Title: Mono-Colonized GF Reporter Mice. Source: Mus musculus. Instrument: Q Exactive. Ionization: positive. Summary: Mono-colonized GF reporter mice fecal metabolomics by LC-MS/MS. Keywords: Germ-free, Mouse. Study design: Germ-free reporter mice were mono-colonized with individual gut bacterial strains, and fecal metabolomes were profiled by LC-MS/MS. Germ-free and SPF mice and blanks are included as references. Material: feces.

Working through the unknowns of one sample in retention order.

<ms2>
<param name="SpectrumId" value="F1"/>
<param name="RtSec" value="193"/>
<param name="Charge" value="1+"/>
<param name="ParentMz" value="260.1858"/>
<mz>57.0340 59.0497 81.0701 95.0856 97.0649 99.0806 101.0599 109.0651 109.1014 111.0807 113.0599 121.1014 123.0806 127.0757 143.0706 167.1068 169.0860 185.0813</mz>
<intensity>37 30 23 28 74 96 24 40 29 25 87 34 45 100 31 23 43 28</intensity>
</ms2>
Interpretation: C13H26NO4+; most likely C13H22O4 as [M+NH4]+. No structure assigned.
Peak formulas, by exact mass: 57.0340 = C3H5O+; 59.0497 = C3H7O+; 81.0701 = C6H9+; 95.0856 = C7H11+; 97.0649 = C6H9O+; 99.0806 = C6H11O+; 101.0599 = C5H9O2+; 109.0651 = C7H9O+; 109.1014 = C8H13+; 111.0807 = C7H11O+; 113.0599 = C6H9O2+; 121.1014 = C9H13+; 127.0757 = C7H11O2+; 143.0706 = C7H11O3+; 167.1068 = C10H15O2+

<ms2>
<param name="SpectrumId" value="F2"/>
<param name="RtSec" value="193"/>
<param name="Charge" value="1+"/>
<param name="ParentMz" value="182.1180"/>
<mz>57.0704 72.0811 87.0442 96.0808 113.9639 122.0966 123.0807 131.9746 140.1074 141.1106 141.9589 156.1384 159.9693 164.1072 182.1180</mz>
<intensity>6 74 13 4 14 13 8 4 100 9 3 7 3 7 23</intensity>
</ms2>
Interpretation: C10H16NO2+; most likely C10H15NO2 as [M+H]+. No structure assigned.
Peak formulas, by exact mass: 57.0704 = C4H9+; 72.0811 = C4H10N+; 87.0442 = C4H7O2+; 96.0808 = C6H10N+; 122.0966 = C8H12N+; 140.1074 = C8H14NO+; 164.1072 = C10H14NO+; 182.1180 = C10H16NO2+ precursor

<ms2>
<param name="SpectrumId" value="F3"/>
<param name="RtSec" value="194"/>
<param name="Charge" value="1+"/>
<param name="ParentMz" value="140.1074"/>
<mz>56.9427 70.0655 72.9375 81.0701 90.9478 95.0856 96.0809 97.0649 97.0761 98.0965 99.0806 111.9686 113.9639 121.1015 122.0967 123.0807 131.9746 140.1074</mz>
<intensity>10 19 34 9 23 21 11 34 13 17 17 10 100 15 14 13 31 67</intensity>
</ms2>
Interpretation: Ion formula probably C8H14NO+.

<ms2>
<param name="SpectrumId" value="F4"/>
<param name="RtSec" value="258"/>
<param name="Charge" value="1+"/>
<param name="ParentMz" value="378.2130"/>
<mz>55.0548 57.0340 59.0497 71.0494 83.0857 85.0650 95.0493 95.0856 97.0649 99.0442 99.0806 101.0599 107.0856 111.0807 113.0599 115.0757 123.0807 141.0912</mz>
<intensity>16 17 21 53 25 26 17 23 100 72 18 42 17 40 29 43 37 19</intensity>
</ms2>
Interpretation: Ion formula probably C17H32NO8+.
Peak formulas, by exact mass: 55.0548 = C4H7+; 57.0340 = C3H5O+; 59.0497 = C3H7O+; 71.0494 = C4H7O+; 83.0857 = C6H11+; 85.0650 = C5H9O+; 95.0493 = C6H7O+; 95.0856 = C7H11+; 97.0649 = C6H9O+; 99.0442 = C5H7O2+; 99.0806 = C6H11O+; 101.0599 = C5H9O2+; 107.0856 = C8H11+; 111.0807 = C7H11O+; 113.0599 = C6H9O2+; 115.0757 = C6H11O2+; 141.0912 = C8H13O2+

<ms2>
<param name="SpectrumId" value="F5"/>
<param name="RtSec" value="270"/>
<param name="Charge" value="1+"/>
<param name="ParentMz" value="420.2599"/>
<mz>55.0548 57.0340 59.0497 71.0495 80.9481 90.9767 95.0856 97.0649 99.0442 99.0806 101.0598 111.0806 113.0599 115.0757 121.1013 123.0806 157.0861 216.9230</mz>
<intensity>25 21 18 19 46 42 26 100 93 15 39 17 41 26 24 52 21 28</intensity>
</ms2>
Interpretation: C20H38NO8+; most likely C20H34O8 as [M+NH4]+. No structure assigned.
Peak formulas, by exact mass: 55.0548 = C4H7+; 57.0340 = C3H5O+; 59.0497 = C3H7O+; 71.0495 = C4H7O+; 95.0856 = C7H11+; 97.0649 = C6H9O+; 99.0442 = C5H7O2+; 99.0806 = C6H11O+; 101.0598 = C5H9O2+; 111.0806 = C7H11O+; 113.0599 = C6H9O2+; 115.0757 = C6H11O2+; 121.1013 = C9H13+; 157.0861 = C8H13O3+

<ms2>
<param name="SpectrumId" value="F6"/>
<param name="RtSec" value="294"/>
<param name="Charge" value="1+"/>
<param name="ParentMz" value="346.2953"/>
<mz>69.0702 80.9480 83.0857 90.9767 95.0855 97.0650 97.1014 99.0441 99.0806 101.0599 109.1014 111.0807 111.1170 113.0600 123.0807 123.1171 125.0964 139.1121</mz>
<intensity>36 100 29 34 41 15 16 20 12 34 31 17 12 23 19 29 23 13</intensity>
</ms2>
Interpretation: C19H40NO4+; most likely C19H36O4 as [M+NH4]+. No structure assigned.
Peak formulas, by exact mass: 69.0702 = C5H9+; 83.0857 = C6H11+; 95.0855 = C7H11+; 97.0650 = C6H9O+; 97.1014 = C7H13+; 99.0441 = C5H7O2+; 99.0806 = C6H11O+; 101.0599 = C5H9O2+; 109.1014 = C8H13+; 111.0807 = C7H11O+; 111.1170 = C8H15+; 113.0600 = C6H9O2+; 123.1171 = C9H15+; 125.0964 = C8H13O+; 139.1121 = C9H15O+

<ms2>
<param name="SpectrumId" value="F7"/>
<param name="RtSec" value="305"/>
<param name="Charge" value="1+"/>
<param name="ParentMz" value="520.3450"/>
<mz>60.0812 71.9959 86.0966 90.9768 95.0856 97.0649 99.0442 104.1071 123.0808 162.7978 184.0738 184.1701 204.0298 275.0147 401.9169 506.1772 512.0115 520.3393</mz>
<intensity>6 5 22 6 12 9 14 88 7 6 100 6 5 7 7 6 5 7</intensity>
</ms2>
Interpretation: Low-mass fragments fit 104.1071 C5H14NO+, 99.0442 C5H7O2+, 97.0649 C6H9O+, 95.0856 C7H11+, 86.0966 C5H12N+, 60.0812 C3H10N+. Commonly read as 104.1071 (choline), though other structures fit.

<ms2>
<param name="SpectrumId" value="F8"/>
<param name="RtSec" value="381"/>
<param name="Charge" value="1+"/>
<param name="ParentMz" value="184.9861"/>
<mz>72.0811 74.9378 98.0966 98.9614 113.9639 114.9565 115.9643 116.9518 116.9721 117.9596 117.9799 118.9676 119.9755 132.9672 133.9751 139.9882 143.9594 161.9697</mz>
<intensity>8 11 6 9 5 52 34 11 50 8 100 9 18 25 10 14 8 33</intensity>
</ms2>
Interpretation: No annotation.

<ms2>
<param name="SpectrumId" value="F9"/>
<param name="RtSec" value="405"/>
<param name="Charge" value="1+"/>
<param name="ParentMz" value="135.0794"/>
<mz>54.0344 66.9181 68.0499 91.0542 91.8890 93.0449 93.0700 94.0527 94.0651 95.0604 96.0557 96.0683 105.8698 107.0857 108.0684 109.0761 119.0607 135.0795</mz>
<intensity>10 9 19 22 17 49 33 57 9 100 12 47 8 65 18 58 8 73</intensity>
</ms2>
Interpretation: Precursor loses HCN to 108.0684, CO to 107.0857, C2H2O to 93.0700. Low-mass fragments fit 119.0607 C7H7N2+, 107.0857 C8H11+, 96.0557 C4H6N3+, 95.0604 C5H7N2+, 94.0651 C6H8N+, 93.0700 C7H9+, 93.0449 C5H5N2+, 91.0542 C7H7+, 68.0499 C4H6N+. Commonly read as 91.0542 (benzyl or tropylium), though other structures fit.
